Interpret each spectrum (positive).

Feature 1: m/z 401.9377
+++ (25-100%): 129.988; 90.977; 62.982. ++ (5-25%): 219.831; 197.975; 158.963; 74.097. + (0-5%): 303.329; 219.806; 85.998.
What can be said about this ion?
Reads as inorganic or metal-containing ion. It comes off at 6.7 min.

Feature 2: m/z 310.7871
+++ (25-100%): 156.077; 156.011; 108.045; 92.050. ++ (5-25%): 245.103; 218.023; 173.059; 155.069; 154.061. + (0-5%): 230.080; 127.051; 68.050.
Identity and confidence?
Small ions: 108.045 C6H6NO+, 92.050 C6H6N+. It comes off at 2.7 min.

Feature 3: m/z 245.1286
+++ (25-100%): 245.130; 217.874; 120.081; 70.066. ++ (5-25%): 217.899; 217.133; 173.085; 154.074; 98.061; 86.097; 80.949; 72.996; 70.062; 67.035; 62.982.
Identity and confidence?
Ion C14H17N2O2+, likely [M+H]+ of C14H16N2O2; structure open. It comes off at 6.1 min.
Ranked candidates for C14H16N2O2 [M+H]+: cyclo(L-Phe-D-Pro), O=C1NC(Cc2ccccc2)C(=O)N2CCCC12, p=0.39 | something else, p=0.61
Assigned peaks: m/z 70.066 C4H8N+ (C10H9NO2 lost) | m/z 86.097 C5H12N+ (C9H5NO2 lost) | m/z 98.061 C5H8NO+ (C9H9NO lost) | m/z 120.081 C8H10N+ (C6H7NO2 lost) | m/z 154.074 C7H10N2O2+• | m/z 245.130 precursor

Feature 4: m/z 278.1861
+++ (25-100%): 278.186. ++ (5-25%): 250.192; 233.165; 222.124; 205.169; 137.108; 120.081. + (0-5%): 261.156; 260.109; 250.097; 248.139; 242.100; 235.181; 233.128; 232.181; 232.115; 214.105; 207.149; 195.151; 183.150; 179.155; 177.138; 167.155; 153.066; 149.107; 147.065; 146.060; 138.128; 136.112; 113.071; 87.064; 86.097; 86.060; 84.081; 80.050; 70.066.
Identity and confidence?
Best ion formula, uncertain: C15H24N3O2+. It comes off at 2.0 min.
Assigned peaks: m/z 70.066 C4H8N+ | m/z 80.050 C5H6N+ (C10H18N2O2 lost) | m/z 84.081 C5H10N+ (C10H14N2O2 lost) | m/z 86.060 C4H8NO+ (C11H16N2O lost) | m/z 86.097 C5H12N+ (C10H12N2O2 lost) | m/z 113.071 C5H9N2O+ (C10H15NO lost) | m/z 120.081 C8H10N+ (C7H14N2O2 lost) | m/z 136.112 C9H14N+ (C6H10N2O2 lost) | m/z 137.108 C8H13N2+ (C7H11NO2 lost) | m/z 138.128 C9H16N+ (C6H8N2O2 lost) | m/z 146.060 C9H8NO+ (C6H16N2O lost) | m/z 149.107 C9H13N2+ (C6H11NO2 lost) | m/z 153.066 C7H9N2O2+ (C8H15N lost) | m/z 167.155 C10H19N2+ (C5H5NO2 lost) | m/z 179.155 C11H19N2+ (C4H5NO2 lost) | m/z 183.150 C10H19N2O+ (C5H5NO lost) | m/z 207.149 C12H19N2O+ (C3H5NO lost) | m/z 222.124 C11H16N3O2+ (C4H8 lost) | m/z 232.181 C14H22N3+ (CH2O2 lost) | m/z 233.128 C13H17N2O2+ (C2H7N lost) | m/z 233.165 C14H21N2O+ (CH3NO lost) | m/z 235.181 C14H23N2O+ (HNCO lost) | m/z 248.139 C13H18N3O2+ (C2H6 lost) | m/z 250.192 C14H24N3O+ (CO lost) | m/z 278.186 precursor

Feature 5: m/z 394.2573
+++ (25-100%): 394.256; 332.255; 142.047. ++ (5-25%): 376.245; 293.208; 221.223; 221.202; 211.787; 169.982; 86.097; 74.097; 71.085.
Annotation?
Ion C20H37NNaO5+, likely [M+Na]+ of C20H37NO5; structure open. It comes off at 4.6 min.

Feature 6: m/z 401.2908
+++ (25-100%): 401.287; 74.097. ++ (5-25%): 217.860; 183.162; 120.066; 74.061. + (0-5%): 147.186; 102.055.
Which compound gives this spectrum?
Small ions: 120.066 C4H10NO3+, 74.061 C3H8NO+. It comes off at 5.0 min.

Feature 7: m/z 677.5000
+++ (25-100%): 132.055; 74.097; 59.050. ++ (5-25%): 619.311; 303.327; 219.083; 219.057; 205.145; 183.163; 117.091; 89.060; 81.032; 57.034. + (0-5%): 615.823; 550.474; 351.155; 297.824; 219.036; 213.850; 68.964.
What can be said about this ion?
Small ions: 117.091 C6H13O2+, 89.060 C4H9O2+. It comes off at 5.2 min.

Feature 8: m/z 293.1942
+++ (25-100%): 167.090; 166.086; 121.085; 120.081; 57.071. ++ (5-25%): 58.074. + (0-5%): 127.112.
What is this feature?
[M+H]+ of C17H25NO3; best candidate, uncertain: Phe-C8:0, CCCCCCCC(=O)NC(Cc1ccccc1)C(=O)O. Likely class: Carboxylic acids and derivatives. What was isolated is the M+1 isotope of that ion. It comes off at 4.5 min.

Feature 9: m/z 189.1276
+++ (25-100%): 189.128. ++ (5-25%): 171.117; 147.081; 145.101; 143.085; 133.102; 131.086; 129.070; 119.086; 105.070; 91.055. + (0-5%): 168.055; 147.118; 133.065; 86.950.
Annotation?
Ion formula C13H17O+; adduct and structure open. A better scan would help confirm this. It comes off at 4.9 min.
Assigned peaks: m/z 91.055 C7H7+ (C6H10O lost) | m/z 105.070 C8H9+ (C5H8O lost) | m/z 119.086 C9H11+ (C4H6O lost) | m/z 129.070 C10H9+ (C3H8O lost) | m/z 131.086 C10H11+ (C3H6O lost) | m/z 133.065 C9H9O+ (C4H8 lost) | m/z 133.102 C10H13+ (C3H4O lost) | m/z 143.085 C11H11+ (C2H6O lost) | m/z 145.101 C11H13+ (C2H4O lost) | m/z 147.081 C10H11O+ (C3H6 lost) | m/z 147.118 C11H15+ (C2H2O lost) | m/z 171.117 C13H15+ (H2O lost) | m/z 189.128 precursor

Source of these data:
Organism or sample type: Bacillus subtilis
Study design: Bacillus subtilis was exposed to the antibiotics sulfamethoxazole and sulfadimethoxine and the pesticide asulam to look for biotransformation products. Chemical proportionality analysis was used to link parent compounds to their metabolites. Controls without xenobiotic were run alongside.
Sample: treatment: sulfadimethoxine
Dataset: ChemProp2-Xenobiotic Metabolism
Keywords: xenobiotic, sulfamethoxazole, sulfadimethoxine, asulam
Accession: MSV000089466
